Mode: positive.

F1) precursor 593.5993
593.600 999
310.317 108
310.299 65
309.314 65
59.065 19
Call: Ion formula probably C38H77N2O2+. A better scan would help confirm this. (p = 0.70). Observed at 8.2 min.
Annotated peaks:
- m/z 309.314 C21H41O+
- m/z 593.600 C38H77N2O2+ (precursor)

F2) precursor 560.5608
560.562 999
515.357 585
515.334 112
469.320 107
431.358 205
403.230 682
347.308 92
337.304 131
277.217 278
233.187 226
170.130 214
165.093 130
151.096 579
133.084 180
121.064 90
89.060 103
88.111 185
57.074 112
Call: By mass alone: 89.060 C4H9O2+, 88.111 C5H14N+. Possible markers: 89.060 (polyethylene glycol unit). Observed at 8.3 min.

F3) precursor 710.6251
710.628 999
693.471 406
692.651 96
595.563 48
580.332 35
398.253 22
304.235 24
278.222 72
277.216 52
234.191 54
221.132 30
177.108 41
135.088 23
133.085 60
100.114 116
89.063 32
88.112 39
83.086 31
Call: By mass alone: 88.112 C5H14N+, 83.086 C6H11+. Observed at 8.3 min.

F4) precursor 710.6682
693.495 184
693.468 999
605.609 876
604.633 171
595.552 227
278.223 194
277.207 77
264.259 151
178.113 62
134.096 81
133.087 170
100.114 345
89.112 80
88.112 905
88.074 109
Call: By mass alone: 134.096 C9H12N+, 88.112 C5H14N+. Observed at 8.5 min.

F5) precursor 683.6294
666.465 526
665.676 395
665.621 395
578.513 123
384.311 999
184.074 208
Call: Composition C41H83N2O5+; not identified further. This ion alone may not settle the call. Observed at 8.9 min.

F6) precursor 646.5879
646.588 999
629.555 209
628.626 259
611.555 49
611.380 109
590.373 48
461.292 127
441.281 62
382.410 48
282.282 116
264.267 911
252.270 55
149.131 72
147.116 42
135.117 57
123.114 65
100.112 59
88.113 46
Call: By mass alone: 135.117 C10H15+, 100.112 C6H14N+. Observed at 9.0 min.

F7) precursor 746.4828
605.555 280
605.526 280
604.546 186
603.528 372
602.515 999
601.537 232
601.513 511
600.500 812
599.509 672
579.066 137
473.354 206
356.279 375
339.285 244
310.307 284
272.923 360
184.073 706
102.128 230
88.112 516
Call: By mass alone: 102.128 C6H16N+, 88.112 C5H14N+. Observed at 9.1 min.

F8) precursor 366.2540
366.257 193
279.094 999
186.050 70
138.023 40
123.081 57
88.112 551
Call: By mass alone: 123.081 C8H11O+, 88.112 C5H14N+. Observed at 9.5 min.

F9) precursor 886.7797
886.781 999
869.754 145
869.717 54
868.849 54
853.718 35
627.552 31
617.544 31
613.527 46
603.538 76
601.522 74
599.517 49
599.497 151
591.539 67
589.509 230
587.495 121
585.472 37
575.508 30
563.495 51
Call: Composition C56H104NO6+; not identified further. A better scan would help confirm this. Observed at 10.4 min.

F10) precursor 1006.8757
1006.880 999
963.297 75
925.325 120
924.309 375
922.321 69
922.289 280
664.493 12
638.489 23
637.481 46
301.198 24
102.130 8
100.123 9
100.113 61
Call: Ion formula probably C65H116NO6+. Observed at 10.4 min.

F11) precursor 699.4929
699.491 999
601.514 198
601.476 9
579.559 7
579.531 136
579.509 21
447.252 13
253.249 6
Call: Likely formula C37H73O8P ([M+Na]+, ion C37H73NaO8P+). (p = 0.79). Observed at 10.7 min.
Annotated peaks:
- m/z 447.252 C22H40O7P+
- m/z 579.509 C33H72O5P+
- m/z 579.531 C35H72NaO4+
- m/z 601.514 C37H70NaO4+ loss of H3PO4
- m/z 699.491 C37H73NaO8P+ (precursor)

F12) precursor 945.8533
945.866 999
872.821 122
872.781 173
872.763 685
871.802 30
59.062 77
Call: Ion formula probably C59H113N2O6+. This ion alone may not settle the call. (p = 0.51). Observed at 10.8 min.
Annotated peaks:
- m/z 872.763 C55H102NO6+ loss of C4H11N
- m/z 872.781 C56H104O6+•
- m/z 872.821 C57H108O5+•
- m/z 945.866 C59H113N2O6+ (precursor)

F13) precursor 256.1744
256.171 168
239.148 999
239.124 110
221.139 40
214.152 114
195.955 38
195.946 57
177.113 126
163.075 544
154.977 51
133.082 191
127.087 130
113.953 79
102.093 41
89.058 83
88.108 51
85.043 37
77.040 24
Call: Mass differences fit NH3 to 239.148. Observed at 10.9 min.

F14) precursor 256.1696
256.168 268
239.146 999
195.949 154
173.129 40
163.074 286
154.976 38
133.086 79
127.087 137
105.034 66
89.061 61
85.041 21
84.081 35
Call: Ion formula probably C17H22NO+. The call may need more than this one scan. Observed at 11.7 min.

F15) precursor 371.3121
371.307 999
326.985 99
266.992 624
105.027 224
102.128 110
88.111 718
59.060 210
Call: By mass alone: 102.128 C6H16N+, 88.111 C5H14N+, 59.060 C2H7N2+. Observed at 12.1 min.

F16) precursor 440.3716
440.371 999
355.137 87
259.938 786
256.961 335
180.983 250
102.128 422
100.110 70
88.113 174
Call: By mass alone: 102.128 C6H16N+, 88.113 C5H14N+. Observed at 12.3 min.

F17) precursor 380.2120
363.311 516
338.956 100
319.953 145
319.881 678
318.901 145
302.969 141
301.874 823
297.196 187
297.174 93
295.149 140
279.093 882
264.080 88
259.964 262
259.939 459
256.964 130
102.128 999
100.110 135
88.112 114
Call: By mass alone: 102.128 C6H16N+, 88.112 C5H14N+. Observed at 12.7 min.

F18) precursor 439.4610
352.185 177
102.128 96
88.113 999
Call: Ion formula probably C28H59N2O+. (p = 0.55). Observed at 13.8 min.
Annotated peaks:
- m/z 88.113 C5H14N+
- m/z 102.128 C6H16N+

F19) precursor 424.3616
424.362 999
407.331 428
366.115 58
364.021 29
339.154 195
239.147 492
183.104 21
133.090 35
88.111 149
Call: Ion formula probably C22H50NO6+. The call may need more than this one scan. Observed at 14.2 min.

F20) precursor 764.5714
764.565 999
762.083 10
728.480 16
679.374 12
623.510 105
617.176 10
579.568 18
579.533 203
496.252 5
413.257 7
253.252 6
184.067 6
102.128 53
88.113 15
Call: By mass alone: 102.128 C6H16N+, 88.113 C5H14N+. Observed at 14.4 min.

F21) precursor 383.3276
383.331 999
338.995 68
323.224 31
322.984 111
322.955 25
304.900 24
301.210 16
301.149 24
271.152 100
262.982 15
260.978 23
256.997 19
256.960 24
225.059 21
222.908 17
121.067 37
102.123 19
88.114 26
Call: No annotation. Observed at 14.9 min.

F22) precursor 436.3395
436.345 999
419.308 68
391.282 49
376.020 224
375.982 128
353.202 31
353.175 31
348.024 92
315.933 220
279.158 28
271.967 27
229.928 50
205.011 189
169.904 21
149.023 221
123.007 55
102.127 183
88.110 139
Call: Mass differences fit C2H7N to 391.282. By mass alone: 102.127 C6H16N+. Observed at 14.9 min.

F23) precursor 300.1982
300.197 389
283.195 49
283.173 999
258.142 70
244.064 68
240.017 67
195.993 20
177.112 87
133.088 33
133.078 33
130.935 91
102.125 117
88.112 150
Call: By mass alone: 88.112 C5H14N+. Ranked ion formulas (unconfirmed): C16H30NO2S+, score 0.27. Observed at 15.5 min.

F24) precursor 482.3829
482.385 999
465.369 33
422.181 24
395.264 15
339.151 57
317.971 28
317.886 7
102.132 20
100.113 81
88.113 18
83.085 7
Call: By mass alone: 100.113 C6H14N+, 83.085 C6H11+. Observed at 15.5 min.

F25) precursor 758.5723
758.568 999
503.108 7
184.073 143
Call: Likely formula C42H80NO8P ([M+H]+, ion C42H81NO8P+). A better scan would help confirm this. (p = 0.77). Observed at 16.2 min.
Annotated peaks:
- m/z 184.073 C5H15NO4P+
- m/z 758.568 C42H81NO8P+ (precursor)

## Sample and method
Organism or sample type: Rattus norvegicus
Study design: Rats selectively bred for low (LCR) or high (HCR) running capacity were sampled at rest or after 10 minutes of exercise. Mitochondria isolated from gastrocnemius muscle were profiled by lipidomics-style LC-MS. The design compares exercise versus rest and the two lines.
Method: positive mode
Strain: high capacity runner (HCR)
Treatment: rest (no exercise)
Material: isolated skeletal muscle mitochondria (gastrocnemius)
Title: Metabolomics Workbench ST000671 - GNPS - LCR/HCR rat mitochondrial study
Tags: Metabolomics Workbench, ST000671, MS analysis
